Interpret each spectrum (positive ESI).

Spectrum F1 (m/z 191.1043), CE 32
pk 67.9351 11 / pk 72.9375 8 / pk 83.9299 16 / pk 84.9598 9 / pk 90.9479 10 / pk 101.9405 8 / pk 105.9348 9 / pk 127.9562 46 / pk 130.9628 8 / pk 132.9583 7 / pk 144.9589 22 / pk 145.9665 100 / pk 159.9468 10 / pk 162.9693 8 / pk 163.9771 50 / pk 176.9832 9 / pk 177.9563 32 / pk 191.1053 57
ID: Reads as inorganic or metal-containing ion. The spectrum may be mixed. Retention time: 8.5 min.

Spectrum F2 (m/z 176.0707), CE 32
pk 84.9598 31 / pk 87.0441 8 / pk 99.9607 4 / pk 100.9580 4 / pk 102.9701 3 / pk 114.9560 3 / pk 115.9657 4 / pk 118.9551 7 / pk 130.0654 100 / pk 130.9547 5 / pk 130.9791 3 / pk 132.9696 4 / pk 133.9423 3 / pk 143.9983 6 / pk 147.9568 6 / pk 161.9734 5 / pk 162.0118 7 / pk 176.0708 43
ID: The ion is C10H10NO2+. A better scan would help confirm this. The spectrum may be mixed. Retention time: 8.6 min.
Peak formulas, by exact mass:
  176.0708 = precursor
  130.0654 = C9H8N+ (CH2O2 lost)
  87.0441 = C4H7O2+ (C6H3N lost)

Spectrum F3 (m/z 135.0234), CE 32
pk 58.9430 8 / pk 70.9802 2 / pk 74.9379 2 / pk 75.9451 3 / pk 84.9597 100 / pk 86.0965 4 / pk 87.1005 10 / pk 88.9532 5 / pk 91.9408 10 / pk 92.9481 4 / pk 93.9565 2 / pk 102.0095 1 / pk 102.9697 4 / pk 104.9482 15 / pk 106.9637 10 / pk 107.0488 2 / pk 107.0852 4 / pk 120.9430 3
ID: Reads as inorganic or metal-containing ion. The spectrum may be mixed. Retention time: 8.6 min.

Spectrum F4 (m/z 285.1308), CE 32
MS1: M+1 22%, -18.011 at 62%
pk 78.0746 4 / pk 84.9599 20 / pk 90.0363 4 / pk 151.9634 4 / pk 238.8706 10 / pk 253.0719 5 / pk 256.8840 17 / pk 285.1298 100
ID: The ion is C12H22NaO6+. This ion alone may not settle the call. Retention time: 8.6 min.

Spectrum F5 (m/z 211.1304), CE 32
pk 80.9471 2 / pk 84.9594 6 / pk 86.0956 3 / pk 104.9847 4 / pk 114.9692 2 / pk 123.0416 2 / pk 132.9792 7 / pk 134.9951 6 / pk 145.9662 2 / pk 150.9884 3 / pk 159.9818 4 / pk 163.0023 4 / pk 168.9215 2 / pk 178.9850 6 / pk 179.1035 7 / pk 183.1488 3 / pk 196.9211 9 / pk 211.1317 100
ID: Precursor loses CH4O to 179.1035. The spectrum may be mixed. Retention time: 8.6 min.

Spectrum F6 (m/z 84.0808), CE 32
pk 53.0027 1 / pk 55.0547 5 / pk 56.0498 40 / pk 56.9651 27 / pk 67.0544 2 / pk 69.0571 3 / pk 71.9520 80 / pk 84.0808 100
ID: The ion is C5H10N+. The spectrum may be mixed. Retention time: 8.6 min.

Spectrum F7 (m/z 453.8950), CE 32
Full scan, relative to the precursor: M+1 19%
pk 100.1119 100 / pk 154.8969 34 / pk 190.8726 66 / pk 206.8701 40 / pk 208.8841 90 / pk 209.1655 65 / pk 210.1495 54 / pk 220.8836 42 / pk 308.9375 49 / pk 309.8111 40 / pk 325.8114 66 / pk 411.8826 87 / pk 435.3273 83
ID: Reads as inorganic or metal-containing ion. A better scan would help confirm this. Retention time: 8.6 min.

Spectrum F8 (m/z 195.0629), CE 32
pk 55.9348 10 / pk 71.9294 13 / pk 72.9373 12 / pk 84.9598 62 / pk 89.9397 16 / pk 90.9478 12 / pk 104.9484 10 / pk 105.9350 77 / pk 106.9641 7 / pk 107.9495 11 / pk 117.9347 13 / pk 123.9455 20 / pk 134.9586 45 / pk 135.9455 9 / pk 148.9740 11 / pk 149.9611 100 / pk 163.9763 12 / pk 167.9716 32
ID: Reads as inorganic or metal-containing ion. The spectrum may be mixed. Retention time: 8.6 min.

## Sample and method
Species: Homo sapiens
MS platform: Thermo Q Exactive HF-X Orbitrap
Sample: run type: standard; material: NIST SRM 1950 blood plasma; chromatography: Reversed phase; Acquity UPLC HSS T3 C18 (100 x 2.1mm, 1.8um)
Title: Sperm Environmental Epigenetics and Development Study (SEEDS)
